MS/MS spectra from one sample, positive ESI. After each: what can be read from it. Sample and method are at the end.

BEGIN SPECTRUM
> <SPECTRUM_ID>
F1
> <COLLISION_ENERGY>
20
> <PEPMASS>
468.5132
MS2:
[109.097:4]
[109.108:4]
[111.107:5]
[111.117:40] C8H15+
[112.125:6]
[153.170:6]
[246.867:4]
[249.259:3]
[339.355:3]
[341.714:7]
[344.316:4]
[451.460:16]
[451.490:100] C31H63O+ (loss of NH3)
[452.469:17]
[452.493:39]
[453.495:5]
[461.413:3]
END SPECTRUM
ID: Composition C31H66NO+; not identified further. This scan alone may not settle the call. Estimated probability 0.93. It comes off at 6.8 min.
Candidates for C31H65NO [M+H]+, with the chance of each: 0.12 31-aminohentriacontan-1-ol, NCCCCCCCCCCCCCCCCCCCCCCCCCCCCCCCO; 0.88 something else

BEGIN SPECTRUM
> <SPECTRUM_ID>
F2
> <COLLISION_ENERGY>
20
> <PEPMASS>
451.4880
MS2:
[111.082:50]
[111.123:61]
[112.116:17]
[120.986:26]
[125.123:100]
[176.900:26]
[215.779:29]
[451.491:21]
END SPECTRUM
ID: Composition C31H63O+; not identified further. Another ion of the same compound would help confirm this. Some main peaks are unassigned, so the spectrum may be mixed. It comes off at 6.7 min.

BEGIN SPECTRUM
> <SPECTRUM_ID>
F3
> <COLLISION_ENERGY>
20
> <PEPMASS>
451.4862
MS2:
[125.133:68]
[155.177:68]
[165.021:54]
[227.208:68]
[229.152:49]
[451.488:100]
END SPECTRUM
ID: Ion formula probably C31H63O+. Another ion of the same compound would help confirm this. Some main peaks are unassigned, so the spectrum may be mixed. It comes off at 6.8 min.

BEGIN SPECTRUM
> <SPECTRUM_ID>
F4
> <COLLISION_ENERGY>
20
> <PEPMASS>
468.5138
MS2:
[111.118:33] C8H15+
[112.119:4]
[112.124:4]
[125.135:13]
[126.133:1]
[141.164:6] C10H21+
[141.173:3]
[143.842:2]
[181.190:3]
[183.219:2]
[226.978:5]
[251.277:1]
[297.321:2]
[357.724:2]
[386.899:2]
[388.440:2]
[451.486:100] C31H63O+ (loss of NH3)
[452.465:11]
[452.490:24]
[452.508:10]
[453.484:6]
[454.519:2]
END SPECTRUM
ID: Composition C31H66NO+; not identified further. This scan alone may not settle the call. Estimated probability 0.97. It comes off at 6.8 min.

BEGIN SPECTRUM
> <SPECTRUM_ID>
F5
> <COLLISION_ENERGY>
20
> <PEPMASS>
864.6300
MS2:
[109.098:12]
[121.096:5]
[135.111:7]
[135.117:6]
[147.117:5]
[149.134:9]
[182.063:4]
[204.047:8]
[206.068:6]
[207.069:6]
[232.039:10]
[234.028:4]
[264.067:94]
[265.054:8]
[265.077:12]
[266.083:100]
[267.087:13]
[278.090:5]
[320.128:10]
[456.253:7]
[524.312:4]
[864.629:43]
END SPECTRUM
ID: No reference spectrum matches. No formula scored well. By mass alone: 149.134 C11H17+, 135.117 C10H15+. It comes off at 6.9 min.

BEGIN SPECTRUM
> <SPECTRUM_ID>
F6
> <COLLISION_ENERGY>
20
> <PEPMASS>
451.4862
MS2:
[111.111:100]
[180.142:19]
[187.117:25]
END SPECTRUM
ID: Ion formula probably C31H63O+. Another ion of the same compound would help confirm this. Some main peaks are unassigned, so the spectrum may be mixed. It comes off at 6.8 min.

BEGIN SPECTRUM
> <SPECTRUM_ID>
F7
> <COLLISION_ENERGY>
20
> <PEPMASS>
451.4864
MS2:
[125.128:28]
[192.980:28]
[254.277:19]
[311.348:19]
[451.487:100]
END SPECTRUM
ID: Ion formula probably C31H63O+. Another ion of the same compound would help confirm this. It comes off at 6.8 min.

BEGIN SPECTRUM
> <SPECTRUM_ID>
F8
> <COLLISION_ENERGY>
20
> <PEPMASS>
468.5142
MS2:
[111.115:17] C8H15+
[112.121:6]
[125.133:8] C9H17+
[126.139:2]
[153.169:1]
[181.191:1]
[195.219:3]
[268.866:1]
[283.290:1]
[331.035:1]
[451.233:1]
[451.487:100] C31H63O+ (loss of NH3)
[452.486:39] C30H62NO+ (loss of CH4)
[452.515:18]
[453.470:2]
[453.492:3]
END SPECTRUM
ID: Composition C31H66NO+; not identified further. This scan alone may not settle the call. Estimated probability 0.97. It comes off at 6.8 min.

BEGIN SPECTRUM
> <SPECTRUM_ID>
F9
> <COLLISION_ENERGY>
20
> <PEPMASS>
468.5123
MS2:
[109.094:2]
[111.112:23]
[111.119:5]
[112.122:3]
[125.131:5] C9H17+
[153.165:1]
[167.173:4]
[167.179:2]
[182.193:1]
[195.005:1]
[195.205:3]
[211.256:4]
[293.326:3]
[355.866:11]
[451.017:2]
[451.436:1]
[451.485:100] C31H63O+ (loss of NH3)
[451.505:27]
[452.029:3]
[452.486:37]
[453.488:3]
[456.272:2]
END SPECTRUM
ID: Ion formula probably C31H66NO+. Estimated probability 0.78. It comes off at 6.8 min.

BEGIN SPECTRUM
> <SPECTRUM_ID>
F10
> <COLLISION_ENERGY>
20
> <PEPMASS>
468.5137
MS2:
[109.093:3]
[111.119:37]
[120.081:8]
[125.129:6]
[125.137:6]
[139.160:9]
[156.180:4]
[176.219:5]
[181.196:3]
[239.277:7]
[337.380:4]
[417.357:3]
[442.889:3]
[451.449:21]
[451.483:100] C31H63O+ (loss of NH3)
[452.225:3]
[452.444:4]
[452.481:37] C30H62NO+ (loss of CH4)
[452.504:33]
[453.499:22]
[454.510:3]
END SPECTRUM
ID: Composition C31H66NO+; not identified further. This scan alone may not settle the call. Estimated probability 0.97. It comes off at 6.8 min.

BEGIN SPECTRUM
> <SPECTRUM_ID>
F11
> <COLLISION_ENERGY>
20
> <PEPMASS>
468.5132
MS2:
[111.122:15]
[139.154:7]
[186.200:4]
[451.483:100] C31H63O+ (loss of NH3)
[452.436:15]
[452.478:16] C30H62NO+ (loss of CH4)
[454.277:7]
[454.477:7]
[466.492:4]
END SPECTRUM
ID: Composition C31H66NO+; not identified further. This scan alone may not settle the call. Estimated probability 0.97. It comes off at 6.8 min.

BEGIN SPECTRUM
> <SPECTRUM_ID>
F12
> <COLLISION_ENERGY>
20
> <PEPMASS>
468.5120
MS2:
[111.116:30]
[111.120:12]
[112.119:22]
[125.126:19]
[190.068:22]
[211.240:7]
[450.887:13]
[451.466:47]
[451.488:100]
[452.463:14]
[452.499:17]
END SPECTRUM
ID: Composition C31H66NO+; not identified further. This scan alone may not settle the call. Some main peaks are unassigned, so the spectrum may be mixed. It comes off at 6.9 min.

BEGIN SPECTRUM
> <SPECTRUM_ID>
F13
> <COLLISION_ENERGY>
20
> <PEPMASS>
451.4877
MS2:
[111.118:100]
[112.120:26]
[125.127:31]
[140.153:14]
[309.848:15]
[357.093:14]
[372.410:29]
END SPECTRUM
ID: Composition C31H63O+; not identified further. Another ion of the same compound would help confirm this. It comes off at 6.8 min.

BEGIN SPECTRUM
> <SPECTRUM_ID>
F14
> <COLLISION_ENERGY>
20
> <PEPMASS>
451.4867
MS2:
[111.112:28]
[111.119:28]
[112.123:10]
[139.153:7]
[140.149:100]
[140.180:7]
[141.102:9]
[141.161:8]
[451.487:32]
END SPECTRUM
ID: Ion formula probably C31H63O+. Another ion of the same compound would help confirm this. Some main peaks are unassigned, so the spectrum may be mixed. It comes off at 6.8 min.

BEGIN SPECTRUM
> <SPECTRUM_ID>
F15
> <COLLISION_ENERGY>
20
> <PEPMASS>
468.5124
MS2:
[101.119:2]
[111.108:8]
[111.117:21] C8H15+
[111.123:7]
[125.136:7]
[139.152:2]
[156.092:2]
[157.007:2]
[167.200:2]
[181.193:2]
[240.036:2]
[269.277:2]
[279.333:2]
[283.306:2]
[451.436:7]
[451.485:100] C31H63O+ (loss of NH3)
[452.242:4]
[452.472:16]
[452.493:34]
[453.450:3]
[453.471:3]
[453.500:8]
END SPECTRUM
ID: Composition C31H66NO+; not identified further. This scan alone may not settle the call. Estimated probability 0.93. It comes off at 6.7 min.
Candidates for C31H65NO [M+H]+, with the chance of each: 0.12 31-aminohentriacontan-1-ol, NCCCCCCCCCCCCCCCCCCCCCCCCCCCCCCCO; 0.88 something else

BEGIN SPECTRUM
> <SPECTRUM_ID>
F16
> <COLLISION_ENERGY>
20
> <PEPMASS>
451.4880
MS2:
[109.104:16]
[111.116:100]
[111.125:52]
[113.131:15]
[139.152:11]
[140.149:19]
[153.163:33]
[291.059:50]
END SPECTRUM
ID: Ion formula probably C31H63O+. Another ion of the same compound would help confirm this. It comes off at 6.7 min.

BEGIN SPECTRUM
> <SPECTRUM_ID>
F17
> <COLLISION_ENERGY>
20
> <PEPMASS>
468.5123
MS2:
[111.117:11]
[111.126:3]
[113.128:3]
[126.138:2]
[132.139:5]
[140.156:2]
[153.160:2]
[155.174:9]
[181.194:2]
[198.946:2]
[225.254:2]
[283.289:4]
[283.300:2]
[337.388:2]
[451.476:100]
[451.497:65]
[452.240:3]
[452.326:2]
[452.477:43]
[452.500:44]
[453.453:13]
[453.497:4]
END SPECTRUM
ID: Composition C31H66NO+; not identified further. This scan alone may not settle the call. It comes off at 6.8 min.

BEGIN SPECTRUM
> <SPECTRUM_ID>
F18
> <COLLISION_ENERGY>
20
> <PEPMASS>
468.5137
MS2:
[101.879:3]
[107.050:3]
[111.117:56] C8H15+
[112.119:9]
[125.128:12]
[125.140:5]
[185.130:2]
[202.070:3]
[214.094:3]
[256.271:2]
[265.241:2]
[266.991:3]
[377.834:3]
[397.444:2]
[451.457:8]
[451.488:100] C31H63O+ (loss of NH3)
[452.368:5]
[452.487:83] C30H62NO+ (loss of CH4)
[453.479:8]
[453.505:4]
[454.481:5]
[454.958:2]
END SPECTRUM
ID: Composition C31H66NO+; not identified further. This scan alone may not settle the call. Estimated probability 0.97. It comes off at 6.8 min.

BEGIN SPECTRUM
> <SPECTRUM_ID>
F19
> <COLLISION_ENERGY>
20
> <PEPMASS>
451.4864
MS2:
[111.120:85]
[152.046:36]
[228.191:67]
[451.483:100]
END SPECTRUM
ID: Composition C31H63O+; not identified further. Another ion of the same compound would help confirm this. It comes off at 6.8 min.

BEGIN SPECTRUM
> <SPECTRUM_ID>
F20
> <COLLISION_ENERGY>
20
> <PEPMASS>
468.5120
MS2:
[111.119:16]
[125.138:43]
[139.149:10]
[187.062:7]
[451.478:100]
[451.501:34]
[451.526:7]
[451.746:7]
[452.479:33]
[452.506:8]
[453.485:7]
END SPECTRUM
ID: Composition C31H66NO+; not identified further. This scan alone may not settle the call. It comes off at 6.9 min.

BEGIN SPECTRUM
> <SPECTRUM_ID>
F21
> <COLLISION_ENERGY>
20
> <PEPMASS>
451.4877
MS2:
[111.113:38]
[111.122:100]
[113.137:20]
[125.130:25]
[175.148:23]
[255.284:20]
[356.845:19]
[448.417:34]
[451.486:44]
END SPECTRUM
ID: Composition C31H63O+; not identified further. Another ion of the same compound would help confirm this. Some main peaks are unassigned, so the spectrum may be mixed. It comes off at 6.8 min.

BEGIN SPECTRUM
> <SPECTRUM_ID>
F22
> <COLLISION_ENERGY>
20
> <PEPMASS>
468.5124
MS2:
[100.121:2]
[111.120:29]
[125.136:13]
[126.135:4]
[126.145:2]
[126.899:1]
[167.185:5]
[170.197:2]
[196.184:2]
[242.254:2]
[451.396:3]
[451.460:25]
[451.487:100] C31H63O+ (loss of NH3)
[452.492:41]
[453.497:4]
[454.497:2]
END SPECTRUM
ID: Ion formula probably C31H66NO+. This scan alone may not settle the call. Estimated probability 0.80. It comes off at 6.7 min.

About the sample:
Listed for the study as a whole: Oryza sativa, blank sample, Lactuca sativa var. capitata, Allium cepa
Acquired on: Waters Xevo G2 Q-Tof
Sample: tissue: leaf, stem; growth med: soil (promix and vermiculite); cultivar: Fresh red
Project: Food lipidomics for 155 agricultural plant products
